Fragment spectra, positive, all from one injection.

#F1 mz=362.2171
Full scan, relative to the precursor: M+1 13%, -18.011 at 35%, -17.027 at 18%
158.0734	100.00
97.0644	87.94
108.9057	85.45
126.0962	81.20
Ion formula probably C17H32NO7+. This scan alone may not settle the call. Elutes at 14.3 min. Energy setting: 30.

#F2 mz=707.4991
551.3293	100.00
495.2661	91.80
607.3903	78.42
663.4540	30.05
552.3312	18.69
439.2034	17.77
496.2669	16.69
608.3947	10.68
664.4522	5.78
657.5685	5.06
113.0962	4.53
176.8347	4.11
Ion formula probably C39H73NaO7P+. Another ion of the same compound would help confirm this. Much of the strong signal is not assigned to this ion. Elutes at 14.4 min. Energy setting: 30.

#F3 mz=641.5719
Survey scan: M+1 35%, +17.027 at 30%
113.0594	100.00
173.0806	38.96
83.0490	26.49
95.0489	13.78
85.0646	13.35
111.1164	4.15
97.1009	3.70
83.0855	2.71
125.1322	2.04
Ion formula probably C39H77O6+. Confidence 0.61. Elutes at 14.3 min. Energy setting: 30.
Fragment ions: m/z 173.0806 C8H13O4+; m/z 113.0594 C6H9O2+; m/z 111.1164 C8H15+; m/z 95.0489 C6H7O+; m/z 85.0646 C5H9O+; m/z 83.0490 C5H7O+

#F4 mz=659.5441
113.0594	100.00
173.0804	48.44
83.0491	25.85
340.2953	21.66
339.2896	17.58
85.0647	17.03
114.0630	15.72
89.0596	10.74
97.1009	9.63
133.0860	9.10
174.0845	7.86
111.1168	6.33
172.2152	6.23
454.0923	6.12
Ion formula probably C41H72NO5+. The spectrum may be mixed. Elutes at 14.3 min. Energy setting: 30.

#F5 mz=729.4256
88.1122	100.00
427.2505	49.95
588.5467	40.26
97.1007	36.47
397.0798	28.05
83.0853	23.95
Low-mass fragments fit 97.1007 C7H13+, 88.1122 C5H14N+, 83.0853 C6H11+. No formula scored well. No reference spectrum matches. Elutes at 14.3 min. Energy setting: 30.

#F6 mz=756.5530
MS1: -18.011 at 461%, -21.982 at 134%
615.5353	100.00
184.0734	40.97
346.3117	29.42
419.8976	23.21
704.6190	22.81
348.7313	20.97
Ion formula probably C42H79NO8P+. Confidence 0.84. Elutes at 14.3 min. Energy setting: 30.
Fragment ions: m/z 184.0734 C5H15NO4P+

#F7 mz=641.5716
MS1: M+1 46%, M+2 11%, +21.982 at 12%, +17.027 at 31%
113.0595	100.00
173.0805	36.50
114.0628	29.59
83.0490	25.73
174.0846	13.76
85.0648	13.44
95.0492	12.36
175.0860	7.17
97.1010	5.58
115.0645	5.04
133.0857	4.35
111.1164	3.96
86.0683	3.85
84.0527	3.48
Ion formula probably C39H77O6+. Confidence 0.61. Elutes at 14.3 min. Energy setting: 30.
Fragment ions: m/z 173.0805 C8H13O4+; m/z 113.0595 C6H9O2+; m/z 97.1010 C7H13+; m/z 95.0492 C6H7O+; m/z 85.0648 C5H9O+; m/z 83.0490 C5H7O+

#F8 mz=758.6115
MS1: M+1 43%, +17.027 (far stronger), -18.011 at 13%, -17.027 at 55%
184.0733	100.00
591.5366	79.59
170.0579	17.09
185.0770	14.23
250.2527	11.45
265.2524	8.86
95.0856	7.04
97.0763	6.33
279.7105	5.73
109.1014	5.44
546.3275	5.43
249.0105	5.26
Low-mass fragments fit 109.1014 C8H13+, 95.0856 C7H11+. No formula scored well. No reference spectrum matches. Elutes at 14.3 min. Energy setting: 30.

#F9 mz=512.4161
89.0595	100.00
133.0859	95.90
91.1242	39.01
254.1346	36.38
Ion C26H58NO8+, likely [M+NH4]+ of C26H54O8; structure open. Confidence 0.72. Elutes at 14.3 min. Energy setting: 30.
Structure candidates for C26H54O8 [M+NH4]+, most likely first: Dodecylheptaglycol, CCCCCCCCCCCCOCCOCCOCCOCCOCCOCCOCCO: 0.26; CCCCCCOCCOCCOCCOCCOCCOCCOCCOCCCCCC: 0.05; CCCCCCCOCCOCCOCCOCCOCCOCCOCCOCCCCC: 0.04; not listed: 0.65
Fragment ions: m/z 133.0859 C6H13O3+; m/z 89.0595 C4H9O2+

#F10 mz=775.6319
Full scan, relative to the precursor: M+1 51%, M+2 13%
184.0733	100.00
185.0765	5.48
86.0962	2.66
Probably SM 38:1;O3, C43H88N2O7P, as [M]+. Confidence 0.85. Elutes at 14.3 min. Energy setting: 30.
Fragment ions: m/z 184.0733 C5H15NO4P+

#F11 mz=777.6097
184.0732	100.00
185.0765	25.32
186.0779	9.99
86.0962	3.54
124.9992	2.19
Ion formula probably C42H86N2O8P+. Another ion of the same compound would help confirm this. Confidence 0.87. The spectrum may be mixed. Elutes at 14.4 min. Energy setting: 30.
Fragment ions: m/z 184.0732 C5H15NO4P+

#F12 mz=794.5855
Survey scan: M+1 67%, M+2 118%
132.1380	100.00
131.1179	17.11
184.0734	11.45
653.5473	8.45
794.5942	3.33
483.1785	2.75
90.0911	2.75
Low-mass fragments fit 132.1380 C7H18NO+, 131.1179 C6H15N2O+. No formula scored well. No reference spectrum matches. Elutes at 14.3 min. Energy setting: 30.

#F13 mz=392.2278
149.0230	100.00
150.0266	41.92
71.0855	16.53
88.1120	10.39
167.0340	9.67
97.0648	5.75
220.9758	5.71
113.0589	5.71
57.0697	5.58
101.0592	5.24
Ion formula probably C18H34NO8+. This spectrum alone may not be enough to confirm it. Confidence 0.73. The spectrum may be mixed. Elutes at 14.3 min. Energy setting: 30.
Fragment ions: m/z 167.0340 C8H7O4+; m/z 149.0230 C8H5O3+; m/z 113.0589 C6H9O2+; m/z 101.0592 C5H9O2+; m/z 97.0648 C6H9O+; m/z 71.0855 C5H11+; m/z 57.0697 C4H9+

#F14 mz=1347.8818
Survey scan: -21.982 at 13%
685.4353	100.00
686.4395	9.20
Ion formula probably C84H126NaO8P2+. Another ion of the same compound would help confirm this. Much of the strong signal is not assigned to this ion. Elutes at 14.3 min. Energy setting: 30.

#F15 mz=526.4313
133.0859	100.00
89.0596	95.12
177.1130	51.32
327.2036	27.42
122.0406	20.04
Ion formula probably C27H60NO8+. Confidence 0.66. Elutes at 14.3 min. Energy setting: 30.
Structure candidates for C27H56O8 [M+NH4]+, most likely first: CCCCCCCCCCCCCOCCOCCOCCOCCOCCOCCOCCO: 0.18; not listed: 0.82

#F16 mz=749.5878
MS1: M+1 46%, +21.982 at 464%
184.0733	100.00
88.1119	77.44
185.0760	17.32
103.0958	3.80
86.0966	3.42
Probably PC 33:0, C41H82NO8P, as [M+H]+. What was isolated is the M+1 isotope of that ion. Confidence 0.74. Elutes at 14.4 min. Energy setting: 30.

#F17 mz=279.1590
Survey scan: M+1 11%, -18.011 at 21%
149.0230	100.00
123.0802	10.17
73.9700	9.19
Ion C16H23O4+, likely [M+H]+ of C16H22O4; structure open. Likely class: Benzene and substituted derivatives. Confidence 0.72. Elutes at 14.3 min. Energy setting: 30.
Structure candidates for C16H22O4 [M+H]+, most likely first: Dibutyl phthalate, CCCCOC(=O)c1ccccc1C(=O)OCCCC: 0.26; Diisobutyl phthalate, CC(C)COC(=O)c1ccccc1C(=O)OCC(C)C: 0.03; Octyl hydrogen phthalate, CCCCCCCCOC(=O)c1ccccc1C(=O)O: 0.03; not listed: 0.68
Fragment ions: m/z 149.0230 C8H5O3+; m/z 123.0802 C8H11O+

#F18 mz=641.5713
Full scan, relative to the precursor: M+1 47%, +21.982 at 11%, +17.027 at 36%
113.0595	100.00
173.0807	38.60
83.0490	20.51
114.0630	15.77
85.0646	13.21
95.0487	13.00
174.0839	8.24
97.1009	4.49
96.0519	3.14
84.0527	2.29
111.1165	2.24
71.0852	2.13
Ion formula probably C39H77O6+. Confidence 0.61. Elutes at 14.3 min. Energy setting: 30.
Fragment ions: m/z 173.0807 C8H13O4+; m/z 113.0595 C6H9O2+; m/z 97.1009 C7H13+; m/z 95.0487 C6H7O+; m/z 85.0646 C5H9O+; m/z 83.0490 C5H7O+

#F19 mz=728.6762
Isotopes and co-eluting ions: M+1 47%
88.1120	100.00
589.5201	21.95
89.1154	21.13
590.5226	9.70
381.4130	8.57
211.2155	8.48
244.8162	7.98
Low-mass fragments fit 88.1120 C5H14N+. Candidate ion formulas, none certain: C44H90NO6+ 0.27. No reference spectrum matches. Elutes at 14.4 min. Energy setting: 30.

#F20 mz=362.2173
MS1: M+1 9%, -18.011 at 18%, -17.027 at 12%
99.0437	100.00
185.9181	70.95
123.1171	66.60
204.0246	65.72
Ion formula probably C17H32NO7+. This scan alone may not settle the call. Confidence 0.89. Elutes at 14.4 min. Energy setting: 30.
Fragment ions: m/z 123.1171 C9H15+; m/z 99.0437 C5H7O2+

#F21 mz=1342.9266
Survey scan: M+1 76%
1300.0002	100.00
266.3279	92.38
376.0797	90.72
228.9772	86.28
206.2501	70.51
The ion is C84H130NO8P2+. Another ion of the same compound would help confirm this. Much of the strong signal is not assigned to this ion. Elutes at 14.4 min. Energy setting: 30.

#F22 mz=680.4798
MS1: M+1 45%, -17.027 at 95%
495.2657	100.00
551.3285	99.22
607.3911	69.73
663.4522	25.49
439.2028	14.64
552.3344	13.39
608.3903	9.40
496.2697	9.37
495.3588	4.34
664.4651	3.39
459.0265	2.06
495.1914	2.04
Likely Tris(2,4-di-tert-butylphenyl)phosphate, CC(C)(C)c1ccc(OP(=O)(Oc2ccc(C(C)(C)C)cc2C(C)(C)C)Oc2ccc(C(C)(C)C)cc2C(C)(C)C)c(C(C)(C)C)c1 (C42H63O4P, [M+NH4]+). Confidence 0.79. Elutes at 14.3 min. Energy setting: 30.
Structure candidates for C42H63O4P [M+NH4]+, most likely first: Tris(2,4-di-tert-butylphenyl)phosphate, CC(C)(C)c1ccc(OP(=O)(Oc2ccc(C(C)(C)C)cc2C(C)(C)C)Oc2ccc(C(C)(C)C)cc2C(C)(C)C)c(C(C)(C)C)c1: 0.79; not listed: 0.21
Fragment ions: m/z 663.4522 C42H64O4P+; m/z 607.3911 C38H56O4P+; m/z 551.3285 C34H48O4P+; m/z 495.3588 C29H52O4P+; m/z 495.2657 C30H40O4P+; m/z 439.2028 C26H32O4P+

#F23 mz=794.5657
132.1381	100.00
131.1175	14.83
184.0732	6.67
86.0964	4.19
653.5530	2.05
Probably PE 38:2, C43H82NO8P, as [M+Na]+. Another ion of the same compound would help confirm this. Confidence 0.90. Elutes at 14.3 min. Energy setting: 30.
Fragment ions: m/z 132.1381 C7H18NO+; m/z 86.0964 C5H12N+

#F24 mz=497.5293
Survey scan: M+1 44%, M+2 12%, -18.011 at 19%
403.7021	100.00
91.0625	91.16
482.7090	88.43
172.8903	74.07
Likely inorganic or metal-containing ion. Confidence 0.65. Elutes at 14.4 min. Energy setting: 30.

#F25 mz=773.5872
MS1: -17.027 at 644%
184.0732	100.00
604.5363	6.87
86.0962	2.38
Lipid PE 38:2 (C43H82NO8P, [M+H]+); chains and positions are not fixed. What was isolated is the M+1 isotope of that ion. Confidence 0.92. Elutes at 14.2 min. Energy setting: 30.

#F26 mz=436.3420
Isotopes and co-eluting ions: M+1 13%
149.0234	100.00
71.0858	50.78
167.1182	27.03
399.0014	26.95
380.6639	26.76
Ion formula probably C26H46NO4+. Confidence 0.89. Elutes at 14.3 min. Energy setting: 30.
Structure candidates for C26H42O4 [M+NH4]+, most likely first: Diisononyl phthalate, CC(C)CCCCCCOC(=O)c1ccccc1C(=O)OCCCCCCC(C)C: 0.26; Dinonyl phthalate, CCCCCCCCCOC(=O)c1ccccc1C(=O)OCCCCCCCCC: 0.05; Octyl decyl phthalate, CCCCCCCCCCOC(=O)c1ccccc1C(=O)OCCCCCCCC: 0.04; 2-(6-ethylhexadecan-7-yloxycarbonyl)benzoic acid, CCCCCCCCCC(OC(=O)c1ccccc1C(=O)O)C(CC)CCCCC: 0.04; not listed: 0.61
Fragment ions: m/z 149.0234 C8H5O3+; m/z 71.0858 C5H11+

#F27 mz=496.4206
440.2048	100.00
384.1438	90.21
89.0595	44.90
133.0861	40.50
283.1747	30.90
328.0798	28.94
Ion formula probably C26H58NO7+. Elutes at 14.3 min. Energy setting: 30.

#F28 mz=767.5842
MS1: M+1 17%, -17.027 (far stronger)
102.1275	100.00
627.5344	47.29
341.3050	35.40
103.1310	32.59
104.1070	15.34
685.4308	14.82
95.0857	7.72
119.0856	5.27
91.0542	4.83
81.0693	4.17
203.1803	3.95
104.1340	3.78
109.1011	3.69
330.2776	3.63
Low-mass fragments fit 119.0856 C9H11+, 104.1070 C5H14NO+, 102.1275 C6H16N+, 95.0857 C7H11+. Often a marker: 104.1070 (choline); isomers are possible. No formula scored well. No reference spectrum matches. Elutes at 14.3 min. Energy setting: 30.

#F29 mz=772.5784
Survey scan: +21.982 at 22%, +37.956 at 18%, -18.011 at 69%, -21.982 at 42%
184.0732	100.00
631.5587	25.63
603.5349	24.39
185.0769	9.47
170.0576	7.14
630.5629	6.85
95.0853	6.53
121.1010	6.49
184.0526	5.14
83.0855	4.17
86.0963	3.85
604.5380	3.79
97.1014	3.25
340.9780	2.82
Losses from the precursor: C2H8NO4P to 631.5587. Low-mass fragments fit 121.1010 C9H13+, 95.0853 C7H11+. No formula scored well. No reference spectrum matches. Elutes at 14.4 min. Energy setting: 30.

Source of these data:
Organism or sample type: Caenorhabditis elegans
Acquired on: Thermo Orbitrap ID-X Tribrid
Sample metadata: material: whole worms (day 1 adults); medium: NGM plates with OP50, 51 mM NaCl; method: positive mode lipidomics, C18; genotype: wild type; time: day 1 adult; sample source: C.Elegans tissue
Project: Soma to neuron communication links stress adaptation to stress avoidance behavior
